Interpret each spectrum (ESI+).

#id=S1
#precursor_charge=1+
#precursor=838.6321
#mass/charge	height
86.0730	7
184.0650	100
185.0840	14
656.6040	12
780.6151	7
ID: Best ion formula, uncertain: C48H89NO8P+. Retention time: 2080 s.

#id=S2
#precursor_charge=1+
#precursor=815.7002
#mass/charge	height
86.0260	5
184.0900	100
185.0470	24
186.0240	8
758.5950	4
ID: Composition C47H96N2O6P+; not identified further. This scan alone may not settle the call. Retention time: 2082 s.

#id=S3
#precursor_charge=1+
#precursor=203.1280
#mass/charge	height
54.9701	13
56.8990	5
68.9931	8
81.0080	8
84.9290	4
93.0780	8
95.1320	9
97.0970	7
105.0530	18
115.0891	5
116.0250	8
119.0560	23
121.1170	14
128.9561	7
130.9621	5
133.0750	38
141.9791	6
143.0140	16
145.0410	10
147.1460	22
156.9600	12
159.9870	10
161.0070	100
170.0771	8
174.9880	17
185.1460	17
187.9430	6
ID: Best ion formula, uncertain: C10H19O4+. This scan alone may not settle the call. Some main peaks are unassigned, so the spectrum may be mixed. Retention time: 2083 s.

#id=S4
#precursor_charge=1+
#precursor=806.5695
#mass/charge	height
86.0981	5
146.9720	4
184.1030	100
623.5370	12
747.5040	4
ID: Best ion formula, uncertain: C46H81NO8P+. Some main peaks are unassigned, so the spectrum may be mixed. Retention time: 2083 s.

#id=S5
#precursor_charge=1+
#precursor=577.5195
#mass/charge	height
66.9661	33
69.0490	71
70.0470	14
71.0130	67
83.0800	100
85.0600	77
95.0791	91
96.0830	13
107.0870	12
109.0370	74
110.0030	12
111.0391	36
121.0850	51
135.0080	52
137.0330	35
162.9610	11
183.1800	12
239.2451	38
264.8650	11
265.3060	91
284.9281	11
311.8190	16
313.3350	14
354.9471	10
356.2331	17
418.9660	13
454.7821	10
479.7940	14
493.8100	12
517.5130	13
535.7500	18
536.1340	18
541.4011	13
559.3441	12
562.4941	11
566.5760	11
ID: Formula: undetermined. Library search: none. Retention time: 2086 s.

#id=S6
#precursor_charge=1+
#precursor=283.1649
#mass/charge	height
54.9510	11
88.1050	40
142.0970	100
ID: Best ion formula, uncertain: C14H23N2O4+. This scan alone may not settle the call. Some main peaks are unassigned, so the spectrum may be mixed. Retention time: 2086 s.

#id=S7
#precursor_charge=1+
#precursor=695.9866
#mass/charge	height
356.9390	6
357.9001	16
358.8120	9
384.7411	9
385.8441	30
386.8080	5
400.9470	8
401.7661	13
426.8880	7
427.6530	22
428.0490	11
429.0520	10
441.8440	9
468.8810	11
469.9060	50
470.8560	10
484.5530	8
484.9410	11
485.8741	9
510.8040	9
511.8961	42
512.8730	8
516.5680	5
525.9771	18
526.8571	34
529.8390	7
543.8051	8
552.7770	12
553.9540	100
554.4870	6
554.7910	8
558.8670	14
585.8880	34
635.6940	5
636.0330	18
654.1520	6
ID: Likely inorganic or metal-containing ion. Retention time: 2086 s.

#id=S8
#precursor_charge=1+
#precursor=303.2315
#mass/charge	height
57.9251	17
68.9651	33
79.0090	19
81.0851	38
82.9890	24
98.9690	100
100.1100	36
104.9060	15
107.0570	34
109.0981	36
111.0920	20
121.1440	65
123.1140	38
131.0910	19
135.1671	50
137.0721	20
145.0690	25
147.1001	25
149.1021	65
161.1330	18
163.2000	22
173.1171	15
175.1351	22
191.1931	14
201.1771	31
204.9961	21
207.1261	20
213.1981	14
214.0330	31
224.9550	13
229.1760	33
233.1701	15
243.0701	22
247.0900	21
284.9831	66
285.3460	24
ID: Best ion formula, uncertain: C20H31O2+. Some main peaks are unassigned, so the spectrum may be mixed. Retention time: 2087 s.

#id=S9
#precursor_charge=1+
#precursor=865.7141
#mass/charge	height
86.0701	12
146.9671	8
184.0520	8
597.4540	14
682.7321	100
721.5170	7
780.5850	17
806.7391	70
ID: Composition C49H99N2NaO6P+; not identified further. This ion alone may not settle the call. Retention time: 2087 s.

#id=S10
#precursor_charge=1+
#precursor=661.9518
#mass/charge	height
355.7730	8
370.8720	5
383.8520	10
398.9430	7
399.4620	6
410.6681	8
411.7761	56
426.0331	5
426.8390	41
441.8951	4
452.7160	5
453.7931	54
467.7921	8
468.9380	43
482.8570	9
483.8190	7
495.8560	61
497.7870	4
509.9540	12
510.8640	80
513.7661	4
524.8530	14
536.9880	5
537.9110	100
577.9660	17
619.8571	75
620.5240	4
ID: Likely inorganic or metal-containing ion. Retention time: 2088 s.

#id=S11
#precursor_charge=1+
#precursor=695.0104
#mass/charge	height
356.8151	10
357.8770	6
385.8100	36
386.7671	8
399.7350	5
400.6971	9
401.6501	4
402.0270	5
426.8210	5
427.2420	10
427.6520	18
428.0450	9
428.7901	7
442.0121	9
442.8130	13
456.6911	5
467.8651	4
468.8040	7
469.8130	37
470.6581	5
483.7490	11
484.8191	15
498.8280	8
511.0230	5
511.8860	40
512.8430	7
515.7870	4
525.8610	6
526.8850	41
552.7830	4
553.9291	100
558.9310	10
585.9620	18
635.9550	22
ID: Likely inorganic or metal-containing ion. Retention time: 2088 s.

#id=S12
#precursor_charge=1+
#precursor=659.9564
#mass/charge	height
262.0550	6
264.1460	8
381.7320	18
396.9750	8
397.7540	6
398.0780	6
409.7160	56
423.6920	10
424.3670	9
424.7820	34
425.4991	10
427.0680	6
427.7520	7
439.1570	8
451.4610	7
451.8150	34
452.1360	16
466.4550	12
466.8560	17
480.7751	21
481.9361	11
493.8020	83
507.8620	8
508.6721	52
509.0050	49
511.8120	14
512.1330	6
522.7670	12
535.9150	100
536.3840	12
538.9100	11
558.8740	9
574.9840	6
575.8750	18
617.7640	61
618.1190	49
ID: Likely inorganic or metal-containing ion. Retention time: 2088 s.

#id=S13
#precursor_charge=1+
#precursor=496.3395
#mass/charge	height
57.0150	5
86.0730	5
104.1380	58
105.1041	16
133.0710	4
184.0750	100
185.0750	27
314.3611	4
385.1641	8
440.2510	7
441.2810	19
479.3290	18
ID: Best ion formula, uncertain: C24H51NO7P+. Some main peaks are unassigned, so the spectrum may be mixed. Retention time: 2088 s.

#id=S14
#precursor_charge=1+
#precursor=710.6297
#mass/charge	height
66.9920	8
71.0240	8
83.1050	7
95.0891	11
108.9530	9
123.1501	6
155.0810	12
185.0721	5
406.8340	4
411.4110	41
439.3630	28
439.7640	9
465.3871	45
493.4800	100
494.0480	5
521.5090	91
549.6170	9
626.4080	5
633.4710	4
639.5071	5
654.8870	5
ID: Best ion formula, uncertain: C43H84NO6+. Retention time: 2089 s.

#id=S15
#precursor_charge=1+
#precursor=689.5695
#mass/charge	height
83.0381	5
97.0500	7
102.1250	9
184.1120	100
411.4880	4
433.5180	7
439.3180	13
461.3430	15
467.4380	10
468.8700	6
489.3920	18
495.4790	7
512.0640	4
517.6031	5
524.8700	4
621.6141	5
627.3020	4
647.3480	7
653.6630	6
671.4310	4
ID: Best ion formula, uncertain: C41H78NaO6+. This ion alone may not settle the call. Retention time: 2089 s.

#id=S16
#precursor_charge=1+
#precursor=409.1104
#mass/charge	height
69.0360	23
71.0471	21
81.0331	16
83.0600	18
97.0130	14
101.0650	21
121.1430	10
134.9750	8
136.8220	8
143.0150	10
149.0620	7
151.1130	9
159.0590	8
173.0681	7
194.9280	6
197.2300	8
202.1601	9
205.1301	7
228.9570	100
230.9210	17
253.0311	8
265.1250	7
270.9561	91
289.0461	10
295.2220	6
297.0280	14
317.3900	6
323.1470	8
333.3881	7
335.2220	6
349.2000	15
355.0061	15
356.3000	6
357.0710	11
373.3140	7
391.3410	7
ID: Formula: undetermined. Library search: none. Retention time: 2089 s.

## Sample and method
Source: Homo sapiens
MS platform: Orbitrap Eclipse
Method: MS/MS in quadrupole linear ion trap
Material: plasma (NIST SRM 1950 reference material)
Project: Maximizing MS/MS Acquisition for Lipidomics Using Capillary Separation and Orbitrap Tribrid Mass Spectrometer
